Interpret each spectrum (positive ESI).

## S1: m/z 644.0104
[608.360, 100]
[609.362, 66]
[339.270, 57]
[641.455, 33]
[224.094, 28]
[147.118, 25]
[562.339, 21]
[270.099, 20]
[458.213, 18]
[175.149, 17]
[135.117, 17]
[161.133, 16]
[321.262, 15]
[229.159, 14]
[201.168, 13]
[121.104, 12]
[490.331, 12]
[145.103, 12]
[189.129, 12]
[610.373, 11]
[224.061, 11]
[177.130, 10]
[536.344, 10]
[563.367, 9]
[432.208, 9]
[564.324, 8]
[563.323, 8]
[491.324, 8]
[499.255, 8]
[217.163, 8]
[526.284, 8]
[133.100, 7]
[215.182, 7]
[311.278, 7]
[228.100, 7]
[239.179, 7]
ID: By mass alone: 161.133 C12H17+, 147.118 C11H15+, 135.117 C10H15+. Eluted at 6.0 min.

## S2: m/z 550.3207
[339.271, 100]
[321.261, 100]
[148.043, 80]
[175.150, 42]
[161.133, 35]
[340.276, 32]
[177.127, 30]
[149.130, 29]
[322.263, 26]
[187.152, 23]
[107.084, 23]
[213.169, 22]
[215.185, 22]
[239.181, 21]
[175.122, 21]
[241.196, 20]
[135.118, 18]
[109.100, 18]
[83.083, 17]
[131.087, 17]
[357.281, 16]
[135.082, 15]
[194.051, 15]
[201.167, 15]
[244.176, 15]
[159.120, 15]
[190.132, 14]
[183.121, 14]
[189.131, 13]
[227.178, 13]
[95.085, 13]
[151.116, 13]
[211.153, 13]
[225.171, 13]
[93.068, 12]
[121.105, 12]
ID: By mass alone: 161.133 C12H17+, 135.118 C10H15+, 131.087 C10H11+. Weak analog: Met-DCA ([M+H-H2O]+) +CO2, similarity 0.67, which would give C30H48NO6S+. Eluted at 6.0 min.

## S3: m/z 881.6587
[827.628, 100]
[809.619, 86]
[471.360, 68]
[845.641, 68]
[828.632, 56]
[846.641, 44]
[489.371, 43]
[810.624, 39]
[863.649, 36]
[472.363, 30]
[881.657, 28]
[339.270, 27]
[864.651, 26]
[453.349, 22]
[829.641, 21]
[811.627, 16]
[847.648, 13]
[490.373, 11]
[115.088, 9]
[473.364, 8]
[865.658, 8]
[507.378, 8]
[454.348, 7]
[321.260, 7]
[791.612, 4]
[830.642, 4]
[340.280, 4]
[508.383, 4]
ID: Precursor loses H2O to 863.649, 2 H2O to 845.641, 3 H2O to 827.628. By mass alone: 115.088 C5H11N2O+. Eluted at 6.0 min.

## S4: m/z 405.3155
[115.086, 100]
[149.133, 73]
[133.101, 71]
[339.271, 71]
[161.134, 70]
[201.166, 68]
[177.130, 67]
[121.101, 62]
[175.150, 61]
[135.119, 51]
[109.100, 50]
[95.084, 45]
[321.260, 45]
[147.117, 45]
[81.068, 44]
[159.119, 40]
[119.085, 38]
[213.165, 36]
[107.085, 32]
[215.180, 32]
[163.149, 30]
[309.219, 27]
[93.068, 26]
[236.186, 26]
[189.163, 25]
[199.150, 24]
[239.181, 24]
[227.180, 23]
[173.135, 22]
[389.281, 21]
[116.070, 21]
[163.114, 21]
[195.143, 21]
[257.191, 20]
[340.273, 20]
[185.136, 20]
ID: By mass alone: 163.149 C12H19+, 161.134 C12H17+, 149.133 C11H17+, 147.117 C11H15+, 133.101 C10H13+, 121.101 C9H13+, 119.085 C9H11+, 116.070 C5H10NO2+. Eluted at 6.0 min.

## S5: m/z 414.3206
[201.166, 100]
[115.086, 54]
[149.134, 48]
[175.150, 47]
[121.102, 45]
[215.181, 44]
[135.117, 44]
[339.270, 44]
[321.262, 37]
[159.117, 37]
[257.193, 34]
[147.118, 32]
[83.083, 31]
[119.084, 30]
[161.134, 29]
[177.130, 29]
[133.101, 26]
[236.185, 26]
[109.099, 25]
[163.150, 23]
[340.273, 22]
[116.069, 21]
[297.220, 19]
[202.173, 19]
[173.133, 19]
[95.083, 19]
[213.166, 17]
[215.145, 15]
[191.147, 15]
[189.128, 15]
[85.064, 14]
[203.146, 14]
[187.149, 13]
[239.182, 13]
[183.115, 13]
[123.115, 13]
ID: By mass alone: 173.133 C13H17+, 161.134 C12H17+, 159.117 C12H15+, 147.118 C11H15+, 135.117 C10H15+, 121.102 C9H13+. Eluted at 6.0 min.

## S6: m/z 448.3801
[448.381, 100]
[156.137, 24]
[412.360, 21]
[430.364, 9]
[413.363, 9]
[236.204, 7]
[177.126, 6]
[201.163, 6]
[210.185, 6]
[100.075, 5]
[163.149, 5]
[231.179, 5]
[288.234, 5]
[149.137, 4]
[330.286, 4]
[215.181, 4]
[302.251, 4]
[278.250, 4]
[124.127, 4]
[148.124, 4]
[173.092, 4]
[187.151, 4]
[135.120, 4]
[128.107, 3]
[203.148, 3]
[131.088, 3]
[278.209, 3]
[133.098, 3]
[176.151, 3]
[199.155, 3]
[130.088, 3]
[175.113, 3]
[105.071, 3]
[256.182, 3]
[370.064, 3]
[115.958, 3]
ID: Composition C28H50NO3+; not identified further. Eluted at 6.2 min.

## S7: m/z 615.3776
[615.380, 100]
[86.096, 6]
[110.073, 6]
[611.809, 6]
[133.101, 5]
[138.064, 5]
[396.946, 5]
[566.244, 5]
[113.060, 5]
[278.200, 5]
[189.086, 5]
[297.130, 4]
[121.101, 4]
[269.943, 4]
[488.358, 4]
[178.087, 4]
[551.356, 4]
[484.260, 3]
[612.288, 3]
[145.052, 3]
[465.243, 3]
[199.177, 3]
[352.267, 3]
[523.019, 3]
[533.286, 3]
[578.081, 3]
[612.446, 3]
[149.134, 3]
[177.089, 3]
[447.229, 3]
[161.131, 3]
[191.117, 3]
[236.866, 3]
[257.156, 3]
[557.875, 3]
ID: Composition C36H52N2NaO5+; not identified further. This ion alone may not settle the call. Eluted at 6.2 min.

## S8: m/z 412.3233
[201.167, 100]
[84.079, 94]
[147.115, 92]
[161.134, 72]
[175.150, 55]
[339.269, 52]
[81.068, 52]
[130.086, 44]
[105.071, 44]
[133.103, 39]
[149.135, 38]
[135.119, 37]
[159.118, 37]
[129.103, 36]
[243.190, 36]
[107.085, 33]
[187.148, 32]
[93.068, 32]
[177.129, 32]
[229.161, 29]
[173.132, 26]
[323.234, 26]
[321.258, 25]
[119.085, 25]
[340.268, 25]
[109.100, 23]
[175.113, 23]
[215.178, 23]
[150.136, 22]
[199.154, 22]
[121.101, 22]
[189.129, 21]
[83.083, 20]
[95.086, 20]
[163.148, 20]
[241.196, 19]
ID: Best ion formula, uncertain: C27H42NO2+. This ion alone may not settle the call. Some main peaks are unassigned, so the spectrum may be mixed. Eluted at 6.2 min.

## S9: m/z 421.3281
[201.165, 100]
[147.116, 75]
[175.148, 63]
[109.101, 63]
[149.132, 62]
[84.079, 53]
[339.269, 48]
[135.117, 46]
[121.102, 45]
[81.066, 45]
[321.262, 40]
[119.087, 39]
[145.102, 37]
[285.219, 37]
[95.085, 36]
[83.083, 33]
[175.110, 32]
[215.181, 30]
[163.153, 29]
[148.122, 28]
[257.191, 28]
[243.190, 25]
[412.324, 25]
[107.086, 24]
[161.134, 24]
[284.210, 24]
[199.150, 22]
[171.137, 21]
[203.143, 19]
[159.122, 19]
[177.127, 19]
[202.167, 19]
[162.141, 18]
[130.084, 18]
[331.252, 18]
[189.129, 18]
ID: By mass alone: 161.134 C12H17+, 145.102 C11H13+, 135.117 C10H15+, 121.102 C9H13+, 109.101 C8H13+, 107.086 C8H11+. Eluted at 6.2 min.

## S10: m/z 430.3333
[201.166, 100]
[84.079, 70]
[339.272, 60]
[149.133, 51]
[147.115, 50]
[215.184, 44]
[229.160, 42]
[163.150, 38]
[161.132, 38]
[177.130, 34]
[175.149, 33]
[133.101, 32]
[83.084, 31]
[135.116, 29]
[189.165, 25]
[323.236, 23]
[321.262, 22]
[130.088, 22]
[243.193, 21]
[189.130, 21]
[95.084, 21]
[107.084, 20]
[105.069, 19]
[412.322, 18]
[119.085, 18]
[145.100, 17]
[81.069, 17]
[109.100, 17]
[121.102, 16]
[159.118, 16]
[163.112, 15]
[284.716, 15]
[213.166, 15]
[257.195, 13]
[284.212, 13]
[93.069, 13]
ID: Ion C27H44NO3+, likely [M+H]+ of C27H43NO3; structure open. Eluted at 6.2 min.

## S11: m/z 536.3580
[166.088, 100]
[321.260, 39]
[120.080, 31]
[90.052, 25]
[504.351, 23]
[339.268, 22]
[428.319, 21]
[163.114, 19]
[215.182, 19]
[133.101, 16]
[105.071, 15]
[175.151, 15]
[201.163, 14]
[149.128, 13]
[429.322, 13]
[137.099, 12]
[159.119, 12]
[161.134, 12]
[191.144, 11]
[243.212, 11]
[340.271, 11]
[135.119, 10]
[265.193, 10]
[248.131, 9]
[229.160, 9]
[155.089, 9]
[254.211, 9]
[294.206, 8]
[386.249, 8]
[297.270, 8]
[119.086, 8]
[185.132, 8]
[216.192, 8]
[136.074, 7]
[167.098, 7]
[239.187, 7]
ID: By mass alone: 161.134 C12H17+, 149.128 C6H17N2O2+, 133.101 C10H13+, 119.086 C9H11+, 105.071 C8H9+. Eluted at 6.2 min.

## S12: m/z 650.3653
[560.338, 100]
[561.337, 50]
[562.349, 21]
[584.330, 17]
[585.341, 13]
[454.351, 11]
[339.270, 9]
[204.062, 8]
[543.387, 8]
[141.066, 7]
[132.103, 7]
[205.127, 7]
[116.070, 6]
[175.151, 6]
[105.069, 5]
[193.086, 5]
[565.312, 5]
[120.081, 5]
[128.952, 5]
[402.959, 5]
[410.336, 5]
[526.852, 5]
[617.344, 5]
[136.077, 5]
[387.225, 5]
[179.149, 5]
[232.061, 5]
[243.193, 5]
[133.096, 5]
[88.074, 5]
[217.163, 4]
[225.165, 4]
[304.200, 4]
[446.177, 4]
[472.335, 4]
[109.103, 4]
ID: By mass alone: 141.066 C6H9N2O2+, 132.103 C6H14NO2+, 120.081 C8H10N+, 116.070 C5H10NO2+. Eluted at 6.2 min.

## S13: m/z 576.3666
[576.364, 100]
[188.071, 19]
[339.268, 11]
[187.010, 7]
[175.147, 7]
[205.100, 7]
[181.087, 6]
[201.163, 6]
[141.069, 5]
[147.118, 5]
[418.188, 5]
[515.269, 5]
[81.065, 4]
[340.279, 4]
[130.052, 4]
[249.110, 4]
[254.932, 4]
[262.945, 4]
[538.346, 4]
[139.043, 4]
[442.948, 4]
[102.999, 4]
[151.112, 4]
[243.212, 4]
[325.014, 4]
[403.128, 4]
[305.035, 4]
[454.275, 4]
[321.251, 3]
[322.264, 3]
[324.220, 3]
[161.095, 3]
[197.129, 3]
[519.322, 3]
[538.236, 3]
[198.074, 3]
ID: By mass alone: 151.112 C10H15O+, 147.118 C11H15+. Eluted at 6.3 min.

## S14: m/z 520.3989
[146.118, 100] <C7H16NO2+>
[339.271, 32]
[86.095, 24]
[173.133, 9] <C13H17+>
[201.163, 9]
[147.121, 9]
[321.261, 9]
[166.091, 9]
[199.154, 8]
[136.077, 8] <C8H10NO+>
[120.095, 8]
[149.132, 6]
[215.177, 6]
[520.401, 6] <C31H54NO5+ precursor>
[243.220, 6]
[171.120, 6]
[182.084, 6]
[145.103, 5]
[256.186, 5]
[448.295, 5]
[109.098, 5]
[147.078, 5]
[157.104, 5]
[283.212, 5]
[305.207, 5]
[342.198, 5]
[149.098, 5]
[174.141, 5]
[185.893, 4]
[225.162, 4]
[268.209, 4]
[129.067, 4]
[149.068, 4]
[177.131, 4]
[231.172, 4]
[132.989, 4]
ID: Ion C31H54NO5+, likely [M+H]+ of C31H53NO5; structure open. Eluted at 6.3 min.
Candidates for C31H53NO5 [M+H]+, with the chance of each: 23% COC(=O)C(CC(C)C)NC(=O)CCC(C)C1CCC2C3C(O)CC4CC(O)CCC4(C)C3CCC12C; 6% CC(C)CC(CC(=O)O)NC(=O)CCC(C)C1CCC2C3C(O)CC4CC(O)CCC4(C)C3CCC12C; 5% CCC(C)C(CC(=O)O)NC(=O)CCC(C)C1CCC2C3C(O)CC4CC(O)CCC4(C)C3CCC12C; 4% CCC(C)C(NC(=O)CCC(C)C1CCC2C3C(O)CC4CC(O)CCC4(C)C3CCC12C)C(=O)OC (in silico); 62% not listed

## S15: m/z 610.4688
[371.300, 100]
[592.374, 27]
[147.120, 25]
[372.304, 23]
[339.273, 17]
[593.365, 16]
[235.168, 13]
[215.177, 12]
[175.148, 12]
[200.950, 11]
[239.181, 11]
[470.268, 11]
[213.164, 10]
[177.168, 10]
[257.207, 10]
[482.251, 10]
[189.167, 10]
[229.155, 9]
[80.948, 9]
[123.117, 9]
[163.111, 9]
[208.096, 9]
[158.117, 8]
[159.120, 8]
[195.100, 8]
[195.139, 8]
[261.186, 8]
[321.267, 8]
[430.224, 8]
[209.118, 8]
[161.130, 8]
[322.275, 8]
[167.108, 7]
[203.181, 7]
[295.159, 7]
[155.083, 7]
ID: Best ion formula, uncertain: C35H64NO7+. Eluted at 6.3 min.

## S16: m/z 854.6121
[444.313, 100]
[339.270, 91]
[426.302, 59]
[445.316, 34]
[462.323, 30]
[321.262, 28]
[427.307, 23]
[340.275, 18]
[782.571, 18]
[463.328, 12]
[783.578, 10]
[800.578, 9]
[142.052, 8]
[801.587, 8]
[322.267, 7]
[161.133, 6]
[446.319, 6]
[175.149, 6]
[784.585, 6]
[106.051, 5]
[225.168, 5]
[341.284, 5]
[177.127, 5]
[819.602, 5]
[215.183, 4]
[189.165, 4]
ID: By mass alone: 161.133 C12H17+, 106.051 C3H8NO3+. Eluted at 6.4 min.

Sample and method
Acquired on: maXis
Run type: standard
Method: maXis Q-ToF LC-MS/MS
Material: synthetic conjugated bile acid mixture (bile acids CA, CDCA, DCA, HDCA, UDCA, muricholic acids with amino acids)
Data set: Synthetic Conjugated Bile Acid Mixtures qtof
Keywords: bile acids, synthesis, standards
